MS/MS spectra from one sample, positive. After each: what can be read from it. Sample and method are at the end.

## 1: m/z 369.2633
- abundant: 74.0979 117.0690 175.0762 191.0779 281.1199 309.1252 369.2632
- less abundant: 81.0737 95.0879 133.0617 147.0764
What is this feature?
Tentative composition C19H38NaO5+. This ion alone may not settle the call. tR 397 s.

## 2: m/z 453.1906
- abundant: 203.1076 [C13H15O2+] 217.0851 [C13H13O3+] 217.0990 349.1053 [C21H17O5+ (loss of C5H12O2)] 379.1163 [C22H19O6+ (loss of C4H10O)] 435.1727 453.1897 [C26H29O7+ (precursor)]
- less abundant: 80.0581 135.0419 143.0885 147.0779 158.1526 163.0417 163.1129 [C11H15O+] 171.1180 [C13H15+] 189.0603 189.1332 215.1119 393.2894 425.1879
- low abundance: 91.0551 109.0651 175.0798
What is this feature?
Ion formula C26H29O7+; adduct and structure open. A better scan would help confirm this. tR 395 s.

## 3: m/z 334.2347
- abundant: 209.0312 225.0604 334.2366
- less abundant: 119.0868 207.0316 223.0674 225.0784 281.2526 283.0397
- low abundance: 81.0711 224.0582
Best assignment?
Low-mass fragments fit 119.0868 C9H11+, 81.0711 C6H9+. tR 397 s.

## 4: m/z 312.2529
- abundant: 41.0416 57.0712 [C4H9+] 67.0554 [C5H7+] 79.0530 [C6H7+] 81.0712 [C6H9+] 91.0558 [C7H7+] 93.0718 95.0839 105.0704 [C8H9+] 107.0866 [C8H11+] 109.0703 109.1006 [C8H13+] 119.0857 [C9H11+ (loss of C9H23NO3)] 123.1206 127.1118 [C8H15O+ (loss of C10H19NO2)] 133.0974 135.0815 [C9H11O+ (loss of C9H23NO2)] 147.1132 149.0958 [C10H13O+ (loss of C8H21NO2)] 151.1106 [C10H15O+ (loss of C8H19NO2)] 169.1116 169.1254 179.1418 193.1764 259.2033 277.2162 [C18H29O2+ (loss of H2O + NH3)] 294.2184 295.2218
What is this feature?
Ion formula C18H34NO3+; adduct and structure open. A better scan would help confirm this. tR 396 s.

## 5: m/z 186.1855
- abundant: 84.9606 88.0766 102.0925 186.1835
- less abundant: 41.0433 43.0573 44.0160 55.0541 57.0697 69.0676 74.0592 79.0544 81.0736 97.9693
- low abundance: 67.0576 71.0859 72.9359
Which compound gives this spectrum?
Low-mass fragments fit 88.0766 C4H10NO+, 74.0592 C3H8NO+, 71.0859 C5H11+, 57.0697 C4H9+, 55.0541 C4H7+. tR 396 s.

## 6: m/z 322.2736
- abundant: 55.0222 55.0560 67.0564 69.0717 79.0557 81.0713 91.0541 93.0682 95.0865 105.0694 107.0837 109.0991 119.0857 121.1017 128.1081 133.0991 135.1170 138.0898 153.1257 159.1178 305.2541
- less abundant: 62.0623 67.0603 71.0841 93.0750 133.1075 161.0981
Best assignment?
Ion formula C20H36NO2+; adduct and structure open. tR 397 s.

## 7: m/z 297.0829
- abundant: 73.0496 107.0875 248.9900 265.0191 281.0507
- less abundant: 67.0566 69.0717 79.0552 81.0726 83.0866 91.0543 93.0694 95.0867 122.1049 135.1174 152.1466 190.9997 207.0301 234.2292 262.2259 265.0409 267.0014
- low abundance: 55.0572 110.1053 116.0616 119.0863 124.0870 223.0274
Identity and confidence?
Reads as siloxane background ion. tR 396 s.

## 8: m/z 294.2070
- abundant: 55.0572 67.0563 71.0875 79.0558 [C6H7+] 81.0707 [C6H9+] 83.0871 [C6H11+] 91.0551 [C7H7+] 93.0708 [C7H9+] 95.0856 [C7H11+ (loss of C10H17NO3)] 105.0698 [C8H9+ (loss of C9H19NO3)] 107.0858 [C8H11+ (loss of C9H17NO3)] 109.1022 [C8H13+ (loss of C9H15NO3)] 119.0866 [C9H11+ (loss of C8H17NO3)] 121.1011 [C9H13+ (loss of C8H15NO3)] 133.1004 [C10H13+ (loss of C7H15NO3)] 135.1189 137.0998 151.1122 [C10H15O+ (loss of C7H13NO2)] 161.0966 [C11H13O+ (loss of C6H15NO2)] 161.1321 [C12H17+ (loss of C5H11NO3)] 165.0522 179.1069 [C11H15O2+ (loss of C6H13NO)] 179.1455 203.1084 221.1184 [C13H17O3+ (loss of C4H11N)] 259.2049 277.2168 294.2093 [C17H28NO3+ (precursor)]
What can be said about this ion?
Tentative composition C17H28NO3+. tR 394 s.

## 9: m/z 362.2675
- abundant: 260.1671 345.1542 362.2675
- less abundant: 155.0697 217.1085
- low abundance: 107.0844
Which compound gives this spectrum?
Ion formula C20H37NNaO3+; adduct and structure open. This ion alone may not settle the call. tR 396 s.

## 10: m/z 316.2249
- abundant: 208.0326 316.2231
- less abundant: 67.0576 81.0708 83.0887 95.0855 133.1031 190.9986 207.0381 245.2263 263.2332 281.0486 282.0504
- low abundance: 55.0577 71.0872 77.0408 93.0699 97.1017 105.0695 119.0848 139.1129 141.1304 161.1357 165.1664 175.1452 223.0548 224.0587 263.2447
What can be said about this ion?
Ion formula C18H31NNaO2+; adduct and structure open. This ion alone may not settle the call. tR 395 s.

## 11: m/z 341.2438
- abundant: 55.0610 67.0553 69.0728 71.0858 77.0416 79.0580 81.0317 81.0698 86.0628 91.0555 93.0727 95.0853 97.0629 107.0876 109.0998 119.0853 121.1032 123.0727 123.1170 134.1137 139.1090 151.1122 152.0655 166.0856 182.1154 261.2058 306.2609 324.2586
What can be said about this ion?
Low-mass fragments fit 71.0858 C5H11+, 67.0553 C5H7+. tR 395 s.

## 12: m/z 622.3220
- abundant: 209.0804 [C11H13O4+] 293.1383 [C16H21O5+]
- less abundant: 85.0672 161.0624 177.0558 [C10H9O3+] 181.0874 [C10H13O3+] 191.0726
- low abundance: 57.0721 103.0590 105.0668 149.0632 181.1029 193.0872 555.2703
Identity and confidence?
Tentatively COc1cc(C(O)C(COC(=O)CC(C)C)Oc2c(OC)cc(C=CCOC(=O)CC(C)C)cc2OC)cc(OC)c1O or a related isomer (C32H44O11, [M+NH4]+). tR 394 s.
Ranked candidates for C32H44O11 [M+NH4]+: COc1cc(C(O)C(COC(=O)CC(C)C)Oc2c(OC)cc(C=CCOC(=O)CC(C)C)cc2OC)cc(OC)c1O (0.34); COc1cc(C(OC(=O)CC(C)C)C(C)Oc2c(OC)cc(C(O)C(C)OC(=O)CC(C)C)cc2OC)cc2c1OCO2 (in silico) (0.03); other (0.63)

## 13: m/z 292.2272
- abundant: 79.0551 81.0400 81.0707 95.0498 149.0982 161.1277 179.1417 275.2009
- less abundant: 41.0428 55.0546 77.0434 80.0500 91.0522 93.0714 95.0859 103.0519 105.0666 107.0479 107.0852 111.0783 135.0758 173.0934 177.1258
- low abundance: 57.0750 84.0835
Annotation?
Precursor loses NH3 to 275.2009. Low-mass fragments fit 95.0859 C7H11+, 93.0714 C7H9+, 81.0707 C6H9+, 80.0500 C5H6N+, 79.0551 C6H7+, 55.0546 C4H7+. tR 393 s.

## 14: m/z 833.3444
- abundant: 83.0505 [C5H7O+] 209.0808 [C11H13O4+] 227.0903 [C11H15O5+] 245.1015 [C11H17O6+] 327.1446 [C16H23O7+] 471.1853 [C22H31O11+] 489.1975 [C22H33O12+]
- less abundant: 101.0602 [C5H9O2+] 353.1282 453.1721 [C29H25O5+] 507.2123 [C22H35O13+]
- low abundance: 97.0293 109.0274 127.0400 235.0624 263.1143 287.1190 309.1320 371.1451 [C28H19O+] 435.1513 453.2016 489.1562 571.2324 571.2850
Which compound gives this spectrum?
Tentative composition C38H57O20+. tR 391 s.

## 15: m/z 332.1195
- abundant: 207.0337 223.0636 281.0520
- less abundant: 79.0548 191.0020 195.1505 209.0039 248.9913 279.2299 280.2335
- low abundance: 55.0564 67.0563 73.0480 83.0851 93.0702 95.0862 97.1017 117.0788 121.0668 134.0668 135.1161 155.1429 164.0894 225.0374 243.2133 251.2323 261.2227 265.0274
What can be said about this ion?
Reads as siloxane background ion. tR 396 s.

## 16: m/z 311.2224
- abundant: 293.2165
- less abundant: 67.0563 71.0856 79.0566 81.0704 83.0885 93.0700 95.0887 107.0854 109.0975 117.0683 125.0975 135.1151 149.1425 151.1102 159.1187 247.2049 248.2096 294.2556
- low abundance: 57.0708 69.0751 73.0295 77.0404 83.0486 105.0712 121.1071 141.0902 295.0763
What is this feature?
Ion C18H31O4+, likely [M+H]+ of C18H30O4; structure open. Some main peaks are unassigned, so the spectrum may be mixed. tR 394 s.

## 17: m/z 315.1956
- abundant: 105.0707 [C8H9+] 133.1027 [C10H13+ (loss of C10H14O3)] 145.1037 189.0940
- less abundant: 67.0554 [C5H7+] 68.0590 79.0565 80.0544 81.0737 93.0761 94.0749 95.0863 [C7H11+] 97.0642 [C6H9O+] 108.0887 109.1058 135.0835 315.1924
- low abundance: 43.0618 119.0486 135.1093 142.0775
Annotation?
Tentative composition C20H27O3+. tR 392 s.

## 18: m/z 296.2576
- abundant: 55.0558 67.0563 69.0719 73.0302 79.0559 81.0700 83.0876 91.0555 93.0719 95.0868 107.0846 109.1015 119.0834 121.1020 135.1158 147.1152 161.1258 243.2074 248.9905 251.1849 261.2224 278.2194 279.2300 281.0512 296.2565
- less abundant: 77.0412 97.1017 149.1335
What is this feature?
Tentative composition C18H34NO2+. tR 396 s.

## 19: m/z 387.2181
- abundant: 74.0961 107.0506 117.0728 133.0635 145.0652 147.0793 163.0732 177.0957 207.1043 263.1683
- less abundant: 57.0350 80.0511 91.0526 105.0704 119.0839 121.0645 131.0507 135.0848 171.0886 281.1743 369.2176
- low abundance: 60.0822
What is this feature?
Ion C23H31O5+, likely [M+H]+ of C23H30O5; structure open. tR 395 s.

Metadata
Source given for the study: unidentified soil organisms
Instrument: TripleTOF 5600
Method: positive mode, TripleTOF 5600
Material: soil
Study: Nitrogen deposition soil samples
Tags: untargeted soil metabolomics
